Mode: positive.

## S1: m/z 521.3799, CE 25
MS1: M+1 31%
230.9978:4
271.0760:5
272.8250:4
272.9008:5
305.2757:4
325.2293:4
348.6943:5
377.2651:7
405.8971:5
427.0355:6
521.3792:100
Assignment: Ion formula probably C29H54NaO6+. This scan alone may not settle the call. Retention time: 16.7 min.

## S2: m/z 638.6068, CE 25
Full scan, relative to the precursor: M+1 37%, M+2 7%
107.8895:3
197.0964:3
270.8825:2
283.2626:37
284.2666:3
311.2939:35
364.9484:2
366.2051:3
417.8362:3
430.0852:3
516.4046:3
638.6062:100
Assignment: Composition C40H80NO4+; not identified further. This scan alone may not settle the call. Retention time: 16.9 min.
Annotated peaks: 638.6062 precursor | 311.2939 C20H39O2+ | 283.2626 C18H35O2+

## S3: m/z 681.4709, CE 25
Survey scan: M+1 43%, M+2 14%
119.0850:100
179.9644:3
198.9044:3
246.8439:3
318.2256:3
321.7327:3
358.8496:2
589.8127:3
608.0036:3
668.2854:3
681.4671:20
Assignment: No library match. Tentative formulas, best first: C42H65O7+ 0.18. Retention time: 17.0 min.

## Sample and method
Organism: Hevea guianensis
MS platform: Thermo LTQ XL
Material: latex
Method: positive mode, reversed phase C18
Run details: chromatography: Reversed phase; CERI L-column3 C18 Metal-Free column (100 x 2mm, 2µm)
Dataset: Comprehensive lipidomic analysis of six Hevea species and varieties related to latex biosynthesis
